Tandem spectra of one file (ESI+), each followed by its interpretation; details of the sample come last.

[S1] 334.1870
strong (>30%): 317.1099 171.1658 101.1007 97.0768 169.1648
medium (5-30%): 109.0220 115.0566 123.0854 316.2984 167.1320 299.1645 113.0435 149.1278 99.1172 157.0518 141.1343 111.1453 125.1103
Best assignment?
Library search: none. Formula: undetermined. Fragments with one fitting formula: 99.1172 C7H15+, 97.0768 C5H9N2+. tR 118 s.

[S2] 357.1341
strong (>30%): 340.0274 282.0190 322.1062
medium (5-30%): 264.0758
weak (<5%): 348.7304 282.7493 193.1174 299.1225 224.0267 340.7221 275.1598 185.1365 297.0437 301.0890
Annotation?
Ion formula C12H25N2O8S+; adduct and structure open. A better scan would help confirm this. Some main peaks are unassigned, so the spectrum may be mixed. tR 153 s.

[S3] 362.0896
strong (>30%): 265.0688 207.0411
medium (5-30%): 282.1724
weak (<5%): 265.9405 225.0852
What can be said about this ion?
[M+Na]+ of C12H21NO8S; probably topiramate, CC1(C)OC2COC3(COS(N)(=O)=O)OC(C)(C)OC3C2O1 or a near isomer. Likely class: Dioxolopyrans. A better scan would help confirm this. tR 163 s.
Possible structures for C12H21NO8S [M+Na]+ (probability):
topiramate, CC1(C)OC2COC3(COS(N)(=O)=O)OC(C)(C)OC3C2O1 (0.87)
something else (0.13)

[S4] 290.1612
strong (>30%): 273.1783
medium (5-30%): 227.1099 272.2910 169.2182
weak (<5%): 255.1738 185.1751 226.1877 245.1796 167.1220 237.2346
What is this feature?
Ion formula C13H24NO6+; adduct and structure open. A better scan would help confirm this. Some main peaks are unassigned, so the spectrum may be mixed. tR 119 s.

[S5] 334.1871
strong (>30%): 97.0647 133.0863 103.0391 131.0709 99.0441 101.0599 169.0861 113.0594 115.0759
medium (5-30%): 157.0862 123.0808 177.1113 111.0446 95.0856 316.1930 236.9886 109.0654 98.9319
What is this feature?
Best ion formula, uncertain: C15H28NO7+. The call may need more than this one scan. tR 129 s.
Peak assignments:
m/z 169.0861 C9H13O3+
m/z 157.0862 C8H13O3+
m/z 133.0863 C6H13O3+
m/z 131.0709 C6H11O3+
m/z 123.0808 C8H11O+
m/z 115.0759 C6H11O2+
m/z 113.0594 C6H9O2+
m/z 111.0446 C6H7O2+
m/z 109.0654 C7H9O+
m/z 103.0391 C4H7O3+
m/z 101.0599 C5H9O2+
m/z 99.0441 C5H7O2+
m/z 97.0647 C6H9O+
m/z 95.0856 C7H11+

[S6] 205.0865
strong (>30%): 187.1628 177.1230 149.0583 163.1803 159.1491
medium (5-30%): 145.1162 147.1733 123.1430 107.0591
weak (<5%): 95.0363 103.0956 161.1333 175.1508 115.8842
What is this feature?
Best ion formula, uncertain: C12H13O3+. A better scan would help confirm this. Some main peaks are unassigned, so the spectrum may be mixed. tR 124 s.

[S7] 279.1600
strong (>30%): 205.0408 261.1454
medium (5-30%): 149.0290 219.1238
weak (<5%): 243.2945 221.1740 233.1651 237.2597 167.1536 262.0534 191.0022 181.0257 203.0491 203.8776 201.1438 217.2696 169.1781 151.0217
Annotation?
Best ion formula, uncertain: C16H23O4+. A better scan would help confirm this. Some main peaks are unassigned, so the spectrum may be mixed. tR 128 s.

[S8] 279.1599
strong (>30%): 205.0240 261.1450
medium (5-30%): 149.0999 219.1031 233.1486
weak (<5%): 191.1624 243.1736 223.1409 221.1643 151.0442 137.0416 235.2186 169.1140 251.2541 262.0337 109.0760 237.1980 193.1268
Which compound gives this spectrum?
Ion formula C16H23O4+; adduct and structure open. A better scan would help confirm this. Some main peaks are unassigned, so the spectrum may be mixed. tR 115 s.

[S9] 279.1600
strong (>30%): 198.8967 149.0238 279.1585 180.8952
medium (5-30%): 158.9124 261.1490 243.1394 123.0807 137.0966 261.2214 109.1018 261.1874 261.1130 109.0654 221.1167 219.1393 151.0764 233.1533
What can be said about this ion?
Ion C16H23O4+, likely [M+H]+ of C16H22O4; structure open. tR 126 s.

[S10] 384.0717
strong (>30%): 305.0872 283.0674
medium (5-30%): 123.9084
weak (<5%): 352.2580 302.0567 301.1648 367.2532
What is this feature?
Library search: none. Candidate ion formulas, none certain: C11H18N3O10S+ (score 0.22, explains 72%). tR 161 s.

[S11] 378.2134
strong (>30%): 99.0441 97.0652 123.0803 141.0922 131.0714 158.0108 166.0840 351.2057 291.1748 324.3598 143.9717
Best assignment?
Ion C17H32NO8+, likely [M+NH4]+ of C17H28O8; structure open. A better scan would help confirm this. tR 120 s.
Peak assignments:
m/z 141.0922 C8H13O2+
m/z 131.0714 C6H11O3+
m/z 123.0803 C8H11O+
m/z 99.0441 C5H7O2+
m/z 97.0652 C6H9O+

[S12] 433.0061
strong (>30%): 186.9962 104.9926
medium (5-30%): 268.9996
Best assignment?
Reads as salt cluster ion (C10H15O10Na6+). tR 164 s.

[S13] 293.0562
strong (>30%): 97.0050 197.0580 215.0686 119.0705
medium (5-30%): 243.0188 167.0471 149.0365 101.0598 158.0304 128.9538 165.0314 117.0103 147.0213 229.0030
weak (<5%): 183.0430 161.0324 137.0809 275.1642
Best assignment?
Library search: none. Formula: undetermined. Fragments with one fitting formula: 101.0598 C5H9O2+. tR 148 s.

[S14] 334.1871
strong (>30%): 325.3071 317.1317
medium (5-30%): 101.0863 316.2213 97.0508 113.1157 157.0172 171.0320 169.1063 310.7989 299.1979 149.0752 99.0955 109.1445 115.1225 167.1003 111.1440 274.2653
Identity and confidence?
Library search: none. Formula: undetermined. Fragments with one fitting formula: 97.0508 C3H5N4+. tR 130 s.

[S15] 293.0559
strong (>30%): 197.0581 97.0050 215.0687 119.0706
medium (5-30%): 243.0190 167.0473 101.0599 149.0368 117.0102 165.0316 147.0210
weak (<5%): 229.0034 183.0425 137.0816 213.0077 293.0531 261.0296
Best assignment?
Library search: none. Candidate ion formulas, none certain: C7H19O8P2+ (score 0.22, explains 100%); C12H15NaO5P+ (score 0.10, explains 100%). Fragments with one fitting formula: 119.0706 C5H11O3+, 101.0599 C5H9O2+. tR 138 s.

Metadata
Acquired on: LTQ Velos ETD
This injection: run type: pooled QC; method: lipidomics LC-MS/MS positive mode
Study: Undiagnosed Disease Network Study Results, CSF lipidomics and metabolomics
